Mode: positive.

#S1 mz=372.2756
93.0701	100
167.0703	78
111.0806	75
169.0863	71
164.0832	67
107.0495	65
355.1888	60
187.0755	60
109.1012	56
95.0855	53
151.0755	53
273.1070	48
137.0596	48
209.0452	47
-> Fragments with one fitting formula: 109.1012 C8H13+, 107.0495 C7H7O+, 95.0855 C7H11+, 93.0701 C7H9+. Tentative formulas, best first: C20H38NO5+ (score 0.37, explains 81%). Retention time: 245 s.

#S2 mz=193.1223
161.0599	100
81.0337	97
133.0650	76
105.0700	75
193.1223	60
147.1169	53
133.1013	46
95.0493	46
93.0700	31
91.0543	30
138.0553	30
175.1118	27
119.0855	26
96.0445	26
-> Ion formula C12H17O2+; adduct and structure open. Retention time: 246 s.
Peaks:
  81.0337 = C5H5O+
  91.0543 = C7H7+
  93.0700 = C7H9+
  95.0493 = C6H7O+ (C6H10O lost)
  105.0700 = C8H9+ (C4H8O2 lost)
  119.0855 = C9H11+ (C3H6O2 lost)
  133.0650 = C9H9O+ (C3H8O lost)
  133.1013 = C10H13+ (C2H4O2 lost)
  147.1169 = C11H15+ (CH2O2 lost)
  175.1118 = C12H15O+ (H2O lost)
  193.1223 = C12H17O2+ (precursor)

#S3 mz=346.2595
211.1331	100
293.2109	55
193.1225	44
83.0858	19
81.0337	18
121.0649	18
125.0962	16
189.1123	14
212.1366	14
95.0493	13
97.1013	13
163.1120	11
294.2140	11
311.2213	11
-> Ion C18H36NO5+, likely [M+NH4]+ of C18H32O5; structure open. Retention time: 246 s.
Peaks:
  81.0337 = C5H5O+
  83.0858 = C6H11+
  95.0493 = C6H7O+
  97.1013 = C7H13+
  121.0649 = C8H9O+
  125.0962 = C8H13O+
  163.1120 = C11H15O+
  189.1123 = C9H17O4+
  293.2109 = C18H29O3+ (2 H2O + NH3 lost)
  311.2213 = C18H31O4+ (H2O + NH3 lost)

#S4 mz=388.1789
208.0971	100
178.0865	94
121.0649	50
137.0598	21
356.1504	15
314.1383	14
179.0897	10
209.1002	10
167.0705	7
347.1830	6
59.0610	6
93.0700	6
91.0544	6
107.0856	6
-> Fragments with one fitting formula: 107.0856 C8H11+, 93.0700 C7H9+, 91.0544 C7H7+, 59.0610 C2H7N2+. Tentative formulas, best first: C18H30NO6S+ (score 0.30, explains 83%). Retention time: 246 s.

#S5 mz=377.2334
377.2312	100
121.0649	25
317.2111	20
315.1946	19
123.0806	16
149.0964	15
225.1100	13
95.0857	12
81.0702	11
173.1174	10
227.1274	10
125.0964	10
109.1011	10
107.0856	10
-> Ion formula probably C22H33O5+. Retention time: 246 s.
Peaks:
  81.0702 = C6H9+
  95.0857 = C7H11+
  107.0856 = C8H11+
  109.1011 = C8H13+
  121.0649 = C8H9O+
  123.0806 = C8H11O+
  125.0964 = C8H13O+
  149.0964 = C10H13O+
  173.1174 = C9H17O3+
  227.1274 = C12H19O4+
  315.1946 = C20H27O3+ (C2H6O2 lost)
  317.2111 = C20H29O3+ (C2H4O2 lost)
  377.2312 = C22H33O5+ (precursor)

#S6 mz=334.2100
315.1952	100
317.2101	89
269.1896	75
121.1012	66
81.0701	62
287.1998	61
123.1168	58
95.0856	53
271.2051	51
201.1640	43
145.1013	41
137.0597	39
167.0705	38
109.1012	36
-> Fragments with one fitting formula: 123.1168 C9H15+, 121.1012 C9H13+, 109.1012 C8H13+, 95.0856 C7H11+, 81.0701 C6H9+. Retention time: 248 s.

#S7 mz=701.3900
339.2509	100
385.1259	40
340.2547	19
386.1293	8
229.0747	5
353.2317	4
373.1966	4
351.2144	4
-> Tentative formulas, best first: C38H52F3N4O5+ (score 0.20, explains 100%). Retention time: 248 s.

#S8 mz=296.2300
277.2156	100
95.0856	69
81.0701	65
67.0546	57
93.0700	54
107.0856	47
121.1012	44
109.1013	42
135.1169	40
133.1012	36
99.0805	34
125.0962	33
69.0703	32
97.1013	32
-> Ion formula C18H31O3+; adduct and structure open. What was isolated is the M+1 isotope of that ion. Retention time: 248 s.

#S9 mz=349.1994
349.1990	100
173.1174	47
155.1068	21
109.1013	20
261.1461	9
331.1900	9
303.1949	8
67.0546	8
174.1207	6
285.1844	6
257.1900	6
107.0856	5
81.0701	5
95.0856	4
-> Ion C20H29O5+, likely [M+H]+ of C20H28O5; structure open. This scan alone may not settle the call. Retention time: 249 s.
Peaks:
  67.0546 = C5H7+
  81.0701 = C6H9+
  95.0856 = C7H11+
  107.0856 = C8H11+
  109.1013 = C8H13+
  155.1068 = C9H15O2+
  173.1174 = C9H17O3+
  257.1900 = C18H25O+ (C2H4O4 lost)
  285.1844 = C19H25O2+ (CH2O2 + H2O lost)
  303.1949 = C19H27O3+ (CH2O2 lost)
  331.1900 = C20H27O4+ (H2O lost)
  349.1990 = C20H29O5+ (precursor)
Ranked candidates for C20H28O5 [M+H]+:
  Gibberellin A14, C=C1CC23CC1CCC2C1(C)CCC(O)C(C)(C(=O)O)C1C3C(=O)O, p=0.43
  Gibberellin A53, C=C1CC23CC1(O)CCC2C1(C)CCCC(C)(C(=O)O)C1C3C(=O)O, p=0.14
  C=C1CC23CC1CCC2C1(CO)CCCC(C)(C(=O)O)C1C3C(=O)O, p=0.08
  Gibberellin A112, C=C1CC23CC1C(O)CC2C1(C)CCCC(C)(C(=O)O)C1C3C(=O)O, p=0.04
  none of these, p=0.31

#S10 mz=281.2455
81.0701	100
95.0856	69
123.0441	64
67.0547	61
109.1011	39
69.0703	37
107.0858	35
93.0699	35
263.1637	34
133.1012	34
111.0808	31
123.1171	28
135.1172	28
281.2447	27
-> Ion formula C18H33O2+; adduct and structure open. Class: Fatty Acyls. Retention time: 249 s.
Peaks:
  67.0547 = C5H7+
  69.0703 = C5H9+
  81.0701 = C6H9+
  93.0699 = C7H9+
  95.0856 = C7H11+
  107.0858 = C8H11+
  109.1011 = C8H13+
  111.0808 = C7H11O+
  123.1171 = C9H15+
  133.1012 = C10H13+
  135.1172 = C10H15+
  281.2447 = C18H33O2+ (precursor)

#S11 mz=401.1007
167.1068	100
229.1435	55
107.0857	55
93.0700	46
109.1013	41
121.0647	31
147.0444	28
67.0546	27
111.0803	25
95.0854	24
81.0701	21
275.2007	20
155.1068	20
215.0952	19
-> Fragments with one fitting formula: 109.1013 C8H13+, 107.0857 C8H11+, 95.0854 C7H11+, 93.0700 C7H9+, 81.0701 C6H9+, 67.0546 C5H7+. Tentative formulas, best first: C16H21N2O8S+ (score 0.24, explains 92%). Retention time: 250 s.

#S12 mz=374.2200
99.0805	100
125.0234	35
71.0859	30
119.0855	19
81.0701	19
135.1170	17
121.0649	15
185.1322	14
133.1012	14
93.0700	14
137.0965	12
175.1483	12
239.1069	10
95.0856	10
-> Ion C18H32NO7+, likely [M+NH4]+ of C18H28O7; structure open. Retention time: 251 s.
Peaks:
  71.0859 = C5H11+
  81.0701 = C6H9+
  93.0700 = C7H9+
  95.0856 = C7H11+
  99.0805 = C6H11O+
  119.0855 = C9H11+
  121.0649 = C8H9O+
  125.0234 = C6H5O3+
  133.1012 = C10H13+
  135.1170 = C10H15+
  137.0965 = C9H13O+
  175.1483 = C13H19+
  185.1322 = C14H17+
Ranked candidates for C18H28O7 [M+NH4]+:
  OC1(O)C(C2COC3(CCCCC3)O2)OC2OC3(CCCCC3)OC21, p=0.22
  OC1(O)OC(C2COC3(CCCCC3)O2)C2OC3(CCCCC3)OC21, p=0.22
  none of these, p=0.56

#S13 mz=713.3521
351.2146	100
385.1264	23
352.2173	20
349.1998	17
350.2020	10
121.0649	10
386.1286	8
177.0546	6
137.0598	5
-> Tentative formulas, best first: C37H54NaO12+ (score 0.21, explains 94%). Retention time: 251 s.

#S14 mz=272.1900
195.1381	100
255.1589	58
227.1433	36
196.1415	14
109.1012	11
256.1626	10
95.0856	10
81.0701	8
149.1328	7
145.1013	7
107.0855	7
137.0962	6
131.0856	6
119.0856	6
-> Fragments with one fitting formula: 149.1328 C11H17+, 109.1012 C8H13+, 107.0855 C8H11+, 95.0856 C7H11+, 81.0701 C6H9+. Retention time: 251 s.

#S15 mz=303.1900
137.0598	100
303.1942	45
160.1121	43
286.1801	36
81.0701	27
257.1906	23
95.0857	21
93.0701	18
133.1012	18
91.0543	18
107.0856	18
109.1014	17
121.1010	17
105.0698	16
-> Ion formula probably C14H27N2O5+. This spectrum alone may not be enough to confirm it. Retention time: 252 s.
Peaks:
  81.0701 = C6H9+
  91.0543 = C7H7+
  93.0701 = C7H9+
  95.0857 = C7H11+
  105.0698 = C8H9+
  107.0856 = C8H11+
  109.1014 = C8H13+
  121.1010 = C9H13+
  133.1012 = C10H13+
  137.0598 = C8H9O2+
  160.1121 = C11H14N+
  303.1942 = C14H27N2O5+ (precursor)

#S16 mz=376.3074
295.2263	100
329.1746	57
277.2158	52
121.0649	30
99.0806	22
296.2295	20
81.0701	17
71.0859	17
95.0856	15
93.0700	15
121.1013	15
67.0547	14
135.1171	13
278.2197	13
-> Fragments with one fitting formula: 135.1171 C10H15+, 121.1013 C9H13+, 95.0856 C7H11+, 93.0700 C7H9+, 81.0701 C6H9+, 71.0859 C5H11+, 67.0547 C5H7+. Retention time: 252 s.

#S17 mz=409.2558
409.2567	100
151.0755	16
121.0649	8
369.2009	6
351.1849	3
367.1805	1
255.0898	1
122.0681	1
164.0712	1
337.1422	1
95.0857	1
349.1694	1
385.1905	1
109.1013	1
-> Ion formula probably C21H38NaO6+. This ion alone may not settle the call. Retention time: 252 s.
Peaks:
  95.0857 = C7H11+
  121.0649 = C8H9O+
  151.0755 = C9H11O2+
  409.2567 = C21H38NaO6+ (precursor)

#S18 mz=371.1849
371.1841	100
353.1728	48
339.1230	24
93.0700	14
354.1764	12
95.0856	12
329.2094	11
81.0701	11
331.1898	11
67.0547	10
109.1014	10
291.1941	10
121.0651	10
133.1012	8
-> Ion C20H28NaO5+, likely [M+Na]+ of C20H28O5; structure open. This scan alone may not settle the call. Retention time: 252 s.
Peaks:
  67.0547 = C5H7+
  81.0701 = C6H9+
  93.0700 = C7H9+
  95.0856 = C7H11+
  109.1014 = C8H13+
  121.0651 = C8H9O+
  133.1012 = C10H13+
  353.1728 = C20H26NaO4+ (H2O lost)
  371.1841 = C20H28NaO5+ (precursor)

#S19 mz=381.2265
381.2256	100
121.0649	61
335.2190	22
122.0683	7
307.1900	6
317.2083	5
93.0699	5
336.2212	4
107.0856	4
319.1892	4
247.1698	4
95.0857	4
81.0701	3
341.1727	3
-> Ion formula probably C21H33O6+. Retention time: 254 s.
Peaks:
  81.0701 = C6H9+
  93.0699 = C7H9+
  95.0857 = C7H11+
  107.0856 = C8H11+
  121.0649 = C8H9O+
  247.1698 = C16H23O2+
  307.1900 = C18H27O4+ (C3H6O2 lost)
  319.1892 = C19H27O4+ (C2H6O2 lost)
  381.2256 = C21H33O6+ (precursor)

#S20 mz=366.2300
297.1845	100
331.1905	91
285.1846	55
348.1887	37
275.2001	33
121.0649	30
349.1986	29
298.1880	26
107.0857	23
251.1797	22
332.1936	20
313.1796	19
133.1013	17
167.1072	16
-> Ion C20H32NO5+, likely [M+NH4]+ of C20H28O5; structure open. Retention time: 254 s.
Peaks:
  107.0857 = C8H11+
  121.0649 = C8H9O+
  133.1013 = C10H13+
  167.1072 = C10H15O2+
  251.1797 = C19H23+
  275.2001 = C18H27O2+ (C2H5NO3 lost)
  285.1846 = C19H25O2+ (CH7NO3 lost)
  313.1796 = C20H25O3+ (2 H2O + NH3 lost)
  331.1905 = C20H27O4+ (H2O + NH3 lost)

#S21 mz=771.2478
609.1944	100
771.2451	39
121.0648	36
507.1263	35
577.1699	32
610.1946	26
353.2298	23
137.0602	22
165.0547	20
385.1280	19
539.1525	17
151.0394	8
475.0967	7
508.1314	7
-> Ion C36H44NaO17+, likely [M+Na]+ of C36H44O17; structure open. Retention time: 256 s.
Peaks:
  121.0648 = C8H9O+
  137.0602 = C8H9O2+
  151.0394 = C8H7O3+
  165.0547 = C9H9O3+
  353.2298 = C18H34NaO5+
  577.1699 = C29H30NaO11+
  609.1944 = C30H34NaO12+
  771.2451 = C36H44NaO17+ (precursor)
Ranked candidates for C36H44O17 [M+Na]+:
  CC=C1C(OC2OC(CO)C(O)C(O)C2O)OC=C(C(=O)OCCc2ccc(O)cc2)C1CC(=O)OCC1OC(Oc2ccccc2)C(O)C(O)C1O (in silico), p=0.04
  COC(=O)C1=COC(OC2OC(CO)C(O)C(O)C2O)C(=CCOC(=O)CCc2cc(OC)c(O)c(OC)c2)C1CC(=O)OCCc1ccc(O)cc1 (in silico), p=0.04
  CC=C1C(OC2OC(CO)C(O)C(O)C2O)OC=C(C(=O)OC)C1CC(=O)OCC1OC(Oc2ccc(OCc3ccccc3)cc2)C(O)C(O)C1O (in silico), p=0.03
  none of these, p=0.89

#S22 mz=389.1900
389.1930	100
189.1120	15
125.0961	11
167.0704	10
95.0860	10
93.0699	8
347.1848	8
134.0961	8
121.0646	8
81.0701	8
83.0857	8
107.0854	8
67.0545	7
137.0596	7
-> Fragments with one fitting formula: 134.0961 C9H12N+, 107.0854 C8H11+, 95.0860 C7H11+, 93.0699 C7H9+, 83.0857 C6H11+, 81.0701 C6H9+, 67.0545 C5H7+. Tentative formulas, best first: C17H29N2O8+ (score 0.16, explains 95%). Retention time: 256 s.

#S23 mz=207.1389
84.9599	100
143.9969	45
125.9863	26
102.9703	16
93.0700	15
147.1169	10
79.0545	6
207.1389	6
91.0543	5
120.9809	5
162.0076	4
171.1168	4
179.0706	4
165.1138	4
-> Ion C13H19O2+, likely [M+H]+ of C13H18O2; structure open. Much of the strong signal is not assigned to this ion. Retention time: 256 s.

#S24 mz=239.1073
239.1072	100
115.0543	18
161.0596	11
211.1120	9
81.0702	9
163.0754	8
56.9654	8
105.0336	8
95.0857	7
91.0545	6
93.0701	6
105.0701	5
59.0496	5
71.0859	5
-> Ion formula probably C16H15O2+. This spectrum alone may not be enough to confirm it. Retention time: 256 s.
Peaks:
  59.0496 = C3H7O+
  81.0702 = C6H9+
  91.0545 = C7H7+
  93.0701 = C7H9+
  105.0336 = C7H5O+
  105.0701 = C8H9+
  115.0543 = C9H7+
  161.0596 = C10H9O2+ (C6H6 lost)
  163.0754 = C10H11O2+ (C6H4 lost)
  211.1120 = C15H15O+ (CO lost)
  239.1072 = C16H15O2+ (precursor)

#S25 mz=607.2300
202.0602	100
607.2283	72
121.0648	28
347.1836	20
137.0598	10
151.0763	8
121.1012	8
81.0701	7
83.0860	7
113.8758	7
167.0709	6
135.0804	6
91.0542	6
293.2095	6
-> Fragments with one fitting formula: 151.0763 C9H11O2+, 121.1012 C9H13+, 91.0542 C7H7+, 83.0860 C6H11+, 81.0701 C6H9+. Retention time: 257 s.

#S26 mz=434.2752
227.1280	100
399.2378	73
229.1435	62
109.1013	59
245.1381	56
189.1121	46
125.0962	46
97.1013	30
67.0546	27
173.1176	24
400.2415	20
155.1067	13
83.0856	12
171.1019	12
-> Ion C21H40NO8+, likely [M+NH4]+ of C21H36O8; structure open. Retention time: 257 s.
Peaks:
  67.0546 = C5H7+
  83.0856 = C6H11+
  97.1013 = C7H13+
  109.1013 = C8H13+
  125.0962 = C8H13O+
  155.1067 = C9H15O2+
  171.1019 = C9H15O3+
  173.1176 = C9H17O3+
  189.1121 = C9H17O4+
  227.1280 = C12H19O4+
  229.1435 = C12H21O4+
  245.1381 = C12H21O5+
  399.2378 = C21H35O7+ (H2O + NH3 lost)

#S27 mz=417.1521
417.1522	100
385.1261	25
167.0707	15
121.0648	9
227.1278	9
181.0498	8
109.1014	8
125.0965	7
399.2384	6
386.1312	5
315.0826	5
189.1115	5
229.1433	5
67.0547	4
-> Ion formula probably C20H26NaO8+. Retention time: 258 s.
Peaks:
  67.0547 = C5H7+
  109.1014 = C8H13+
  121.0648 = C8H9O+
  125.0965 = C8H13O+
  167.0707 = C9H11O3+
  181.0498 = C9H9O4+
  189.1115 = C9H17O4+
  227.1278 = C12H19O4+
  229.1433 = C12H21O4+
  315.0826 = C15H16NaO6+
  385.1261 = C19H22NaO7+ (CH4O lost)
  417.1522 = C20H26NaO8+ (precursor)

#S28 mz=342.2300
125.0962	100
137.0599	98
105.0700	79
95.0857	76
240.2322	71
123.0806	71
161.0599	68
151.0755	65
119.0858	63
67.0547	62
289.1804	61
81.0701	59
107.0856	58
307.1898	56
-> Fragments with one fitting formula: 119.0858 C9H11+, 107.0856 C8H11+, 105.0700 C8H9+, 95.0857 C7H11+, 81.0701 C6H9+, 67.0547 C5H7+. Retention time: 258 s.

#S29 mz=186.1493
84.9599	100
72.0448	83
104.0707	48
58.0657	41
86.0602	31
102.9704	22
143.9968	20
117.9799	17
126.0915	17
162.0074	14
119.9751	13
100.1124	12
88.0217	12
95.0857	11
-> Ion C10H20NO2+, likely [M+H]+ of C10H19NO2; structure open. Retention time: 258 s.
Peaks:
  58.0657 = C3H8N+
  72.0448 = C3H6NO+
  86.0602 = C4H8NO+
  95.0857 = C7H11+ (C3H9NO2 lost)
  100.1124 = C6H14N+ (C4H6O2 lost)
  104.0707 = C4H10NO2+ (C6H10 lost)
  126.0915 = C7H12NO+ (C3H8O lost)

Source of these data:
Mass spectrometer: Q Exactive
Sample metadata: run type: medium control; material: bedding
Data set: ONR RatStudy
